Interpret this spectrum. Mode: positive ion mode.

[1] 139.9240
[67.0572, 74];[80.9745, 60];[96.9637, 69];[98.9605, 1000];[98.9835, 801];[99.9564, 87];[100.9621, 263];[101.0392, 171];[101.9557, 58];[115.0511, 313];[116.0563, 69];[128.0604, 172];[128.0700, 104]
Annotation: Likely inorganic or metal-containing ion. Retention time: 5.9 min.

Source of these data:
Sample origin: Lecanicillium psalliotae
Acquired on: Xevo TQ MS
Run details: medium: brown rice; strain: H35
Study: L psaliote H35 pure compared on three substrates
